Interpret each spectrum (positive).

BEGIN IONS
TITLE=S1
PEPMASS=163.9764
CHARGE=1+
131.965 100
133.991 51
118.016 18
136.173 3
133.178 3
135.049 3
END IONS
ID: Probably not a sample metabolite as such: iron adduct ion, FeC3H8O4+. This scan alone may not settle the call. Estimated probability 0.84. RT 16.5 min.

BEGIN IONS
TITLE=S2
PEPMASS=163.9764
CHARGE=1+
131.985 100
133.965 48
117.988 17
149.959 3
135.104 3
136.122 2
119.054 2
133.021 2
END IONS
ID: Probably not a sample metabolite as such: nickel adduct ion, NiC7H6O+. This scan alone may not settle the call. Estimated probability 0.60. RT 16.5 min.

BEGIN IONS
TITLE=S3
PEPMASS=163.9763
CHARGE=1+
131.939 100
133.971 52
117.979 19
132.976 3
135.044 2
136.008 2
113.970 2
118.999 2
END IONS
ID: Likely inorganic or metal-containing ion. This scan alone may not settle the call. Estimated probability 0.71. RT 16.5 min.

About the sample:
Mass spectrometer: LTQ Orbitrap Velos (Thermo Scientific)
Sample: run type: pooled QC
Title: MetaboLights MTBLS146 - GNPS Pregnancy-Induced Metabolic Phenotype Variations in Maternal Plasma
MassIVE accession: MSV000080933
